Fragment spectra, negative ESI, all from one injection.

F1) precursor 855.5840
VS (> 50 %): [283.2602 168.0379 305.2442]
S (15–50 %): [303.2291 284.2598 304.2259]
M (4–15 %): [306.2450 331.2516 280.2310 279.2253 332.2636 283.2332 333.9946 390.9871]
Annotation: Best ion formula, uncertain: C47H85NO10P-. What was isolated is the M+1 isotope of that ion. Retention time: 1.3 min. Collision energy 66.

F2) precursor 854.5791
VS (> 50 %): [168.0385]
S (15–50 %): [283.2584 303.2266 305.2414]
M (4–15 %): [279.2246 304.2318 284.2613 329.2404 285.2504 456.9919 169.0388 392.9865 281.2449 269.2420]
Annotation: Best ion formula, uncertain: C47H85NO10P-. Retention time: 1.3 min. Collision energy 65.9.

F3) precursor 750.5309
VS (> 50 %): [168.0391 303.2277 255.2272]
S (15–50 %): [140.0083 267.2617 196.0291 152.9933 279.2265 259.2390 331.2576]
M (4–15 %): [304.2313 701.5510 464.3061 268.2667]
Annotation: Best ion formula, uncertain: C43H75NO7P-. What was isolated is the M+2 isotope of that ion. Retention time: 1.5 min. Collision energy 58.

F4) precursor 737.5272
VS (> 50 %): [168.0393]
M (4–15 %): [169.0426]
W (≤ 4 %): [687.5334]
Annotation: Best ion formula, uncertain: C39H77ClN2O6P-. What was isolated is the M+2 isotope of that ion. Retention time: 1.5 min. Collision energy 57.

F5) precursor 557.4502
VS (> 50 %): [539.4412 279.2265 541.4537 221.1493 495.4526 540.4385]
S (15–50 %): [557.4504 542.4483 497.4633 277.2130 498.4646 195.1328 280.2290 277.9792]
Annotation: Best ion formula, uncertain: C36H61O4-. A better scan would help confirm this. Some main peaks are unassigned, so the spectrum may be mixed. Retention time: 1.7 min. Collision energy 42.

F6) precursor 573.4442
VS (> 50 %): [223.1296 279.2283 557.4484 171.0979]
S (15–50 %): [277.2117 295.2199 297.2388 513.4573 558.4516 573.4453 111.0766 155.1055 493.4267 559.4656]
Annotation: No annotation. Retention time: 1.9 min. Collision energy 43.

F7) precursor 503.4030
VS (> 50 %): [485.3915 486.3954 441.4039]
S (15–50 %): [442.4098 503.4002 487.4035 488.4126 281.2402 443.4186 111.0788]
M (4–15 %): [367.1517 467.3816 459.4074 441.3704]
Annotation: Mass differences fit H2O to 485.3915, 2 H2O to 467.3816. Retention time: 2.0 min. Collision energy 38.

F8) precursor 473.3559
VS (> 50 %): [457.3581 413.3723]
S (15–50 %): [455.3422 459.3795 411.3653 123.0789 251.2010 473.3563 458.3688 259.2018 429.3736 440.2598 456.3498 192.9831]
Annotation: Unassigned. Retention time: 2.0 min. Collision energy 35.4.

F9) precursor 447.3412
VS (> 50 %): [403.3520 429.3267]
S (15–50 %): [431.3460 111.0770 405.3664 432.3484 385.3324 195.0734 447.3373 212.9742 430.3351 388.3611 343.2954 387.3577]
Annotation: Mass differences fit CO2 to 403.3520. Retention time: 2.2 min. Collision energy 33.

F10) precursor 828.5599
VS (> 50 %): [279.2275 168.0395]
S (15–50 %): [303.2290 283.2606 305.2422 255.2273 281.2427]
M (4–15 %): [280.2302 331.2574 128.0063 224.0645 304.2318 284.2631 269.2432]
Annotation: Ion formula C45H81NO10P-; adduct and structure open. What was isolated is the M+2 isotope of that ion. Retention time: 2.2 min. Collision energy 64.

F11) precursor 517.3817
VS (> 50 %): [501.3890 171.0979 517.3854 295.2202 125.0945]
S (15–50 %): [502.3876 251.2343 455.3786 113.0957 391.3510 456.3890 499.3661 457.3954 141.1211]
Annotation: Not annotated. Retention time: 2.6 min. Collision energy 39.

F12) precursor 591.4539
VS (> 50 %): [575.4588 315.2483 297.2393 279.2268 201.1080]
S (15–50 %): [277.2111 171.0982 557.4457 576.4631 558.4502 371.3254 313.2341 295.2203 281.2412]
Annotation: Unknown. Retention time: 2.7 min. Collision energy 45.

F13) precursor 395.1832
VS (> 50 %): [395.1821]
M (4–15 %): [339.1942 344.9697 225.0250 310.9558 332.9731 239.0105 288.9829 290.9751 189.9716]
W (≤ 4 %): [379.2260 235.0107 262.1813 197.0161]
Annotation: Best ion formula, uncertain: C24H27O5-. Retention time: 2.8 min. Collision energy 29.

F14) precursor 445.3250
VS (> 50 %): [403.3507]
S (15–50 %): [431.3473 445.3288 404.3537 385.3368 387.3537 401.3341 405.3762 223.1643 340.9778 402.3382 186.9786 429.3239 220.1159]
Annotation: Mass differences fit CO2 to 401.3341. Retention time: 2.9 min. Collision energy 33.

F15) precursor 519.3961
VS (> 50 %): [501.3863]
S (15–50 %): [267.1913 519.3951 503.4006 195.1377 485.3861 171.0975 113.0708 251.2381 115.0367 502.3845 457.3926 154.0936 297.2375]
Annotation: Mass differences fit H2O to 501.3863. Fragments with one fitting formula: 113.0708 C5H9N2O-. Retention time: 2.9 min. Collision energy 39.

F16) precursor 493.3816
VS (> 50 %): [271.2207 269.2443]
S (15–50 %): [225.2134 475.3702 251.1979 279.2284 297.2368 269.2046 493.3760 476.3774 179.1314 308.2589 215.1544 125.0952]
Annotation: Mass differences fit H2O to 475.3702. Retention time: 3.0 min. Collision energy 37.

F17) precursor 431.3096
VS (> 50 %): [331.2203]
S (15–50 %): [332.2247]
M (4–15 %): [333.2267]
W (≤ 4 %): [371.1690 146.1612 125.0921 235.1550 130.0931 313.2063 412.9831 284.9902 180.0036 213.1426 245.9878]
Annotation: Formula candidates: C22H43N2O6- (score 0.21, explains 35%). Retention time: 3.1 min. Collision energy 32.

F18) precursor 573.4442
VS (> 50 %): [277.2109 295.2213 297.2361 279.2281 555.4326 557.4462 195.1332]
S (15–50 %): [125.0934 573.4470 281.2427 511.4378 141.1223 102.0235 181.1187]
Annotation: Mass differences fit H2O to 555.4326. Retention time: 3.4 min. Collision energy 43.

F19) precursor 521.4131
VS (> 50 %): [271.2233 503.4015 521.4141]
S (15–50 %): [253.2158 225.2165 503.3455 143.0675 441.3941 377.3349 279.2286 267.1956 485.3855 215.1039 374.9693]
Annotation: Mass differences fit H2O to 503.4015. Retention time: 3.4 min. Collision energy 39.

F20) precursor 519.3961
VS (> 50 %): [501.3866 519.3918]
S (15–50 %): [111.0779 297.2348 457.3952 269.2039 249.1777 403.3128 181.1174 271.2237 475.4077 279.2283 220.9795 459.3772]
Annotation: Mass differences fit H2O to 501.3866, CO2 to 475.4077. Retention time: 3.6 min. Collision energy 39.

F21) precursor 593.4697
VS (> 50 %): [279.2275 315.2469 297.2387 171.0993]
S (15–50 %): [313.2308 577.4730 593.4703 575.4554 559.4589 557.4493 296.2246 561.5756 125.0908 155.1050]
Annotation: Mass differences fit 2 H2O to 557.4493. Retention time: 4.0 min. Collision energy 45.

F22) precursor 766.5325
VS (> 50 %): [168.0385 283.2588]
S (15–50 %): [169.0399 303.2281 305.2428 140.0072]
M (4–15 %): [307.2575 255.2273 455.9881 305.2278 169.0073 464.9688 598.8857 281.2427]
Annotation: Best ion formula, uncertain: C43H77NO8P-. Some main peaks are unassigned, so the spectrum may be mixed. Retention time: 4.5 min. Collision energy 59.

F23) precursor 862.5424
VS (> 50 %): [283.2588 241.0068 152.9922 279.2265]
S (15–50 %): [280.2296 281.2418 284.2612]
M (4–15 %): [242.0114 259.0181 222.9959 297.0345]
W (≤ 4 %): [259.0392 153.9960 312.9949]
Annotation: Best ion formula, uncertain: C45H82O13P-. What was isolated is the M+1 isotope of that ion. Retention time: 5.5 min. Collision energy 67.

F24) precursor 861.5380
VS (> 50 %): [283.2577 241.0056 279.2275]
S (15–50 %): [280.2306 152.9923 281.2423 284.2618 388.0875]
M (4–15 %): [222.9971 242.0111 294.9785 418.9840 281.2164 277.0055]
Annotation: Best ion formula, uncertain: C45H82O13P-. Retention time: 5.6 min. Collision energy 66.

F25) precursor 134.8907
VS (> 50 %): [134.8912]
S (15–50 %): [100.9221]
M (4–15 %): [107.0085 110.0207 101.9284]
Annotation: Reads as inorganic or metal-containing ion. Retention time: 6.4 min. Collision energy 8.

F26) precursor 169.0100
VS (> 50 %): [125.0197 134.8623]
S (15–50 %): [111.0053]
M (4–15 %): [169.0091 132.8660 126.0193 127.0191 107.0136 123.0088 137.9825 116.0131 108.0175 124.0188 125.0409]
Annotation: Mass differences fit CO2 to 125.0197. Retention time: 6.5 min. Collision energy 11.

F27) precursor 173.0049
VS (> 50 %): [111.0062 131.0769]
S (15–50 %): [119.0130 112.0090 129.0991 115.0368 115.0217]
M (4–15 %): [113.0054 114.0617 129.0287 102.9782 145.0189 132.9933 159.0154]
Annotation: Unassigned. The spectrum may be mixed. Retention time: 7.0 min. Collision energy 11.

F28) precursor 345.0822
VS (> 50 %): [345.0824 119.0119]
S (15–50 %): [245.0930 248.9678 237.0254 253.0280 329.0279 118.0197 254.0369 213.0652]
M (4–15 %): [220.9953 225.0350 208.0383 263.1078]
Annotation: Formula candidates: C16H17N4OS2- (score 0.15, explains 64%). Retention time: 7.1 min. Collision energy 25.

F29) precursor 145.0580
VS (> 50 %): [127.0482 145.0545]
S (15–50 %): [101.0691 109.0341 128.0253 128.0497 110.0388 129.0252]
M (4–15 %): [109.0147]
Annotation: Mass differences fit H2O to 127.0482, CO2 to 101.0691. Retention time: 7.2 min. Collision energy 9.

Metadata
Species: Homo sapiens
Acquired on: Agilent 6550 QTOF
Preparation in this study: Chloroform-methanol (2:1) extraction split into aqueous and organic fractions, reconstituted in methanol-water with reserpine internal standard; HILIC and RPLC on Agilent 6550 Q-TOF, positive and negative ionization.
Material: follicular fluid
Method: HILIC negative mode
This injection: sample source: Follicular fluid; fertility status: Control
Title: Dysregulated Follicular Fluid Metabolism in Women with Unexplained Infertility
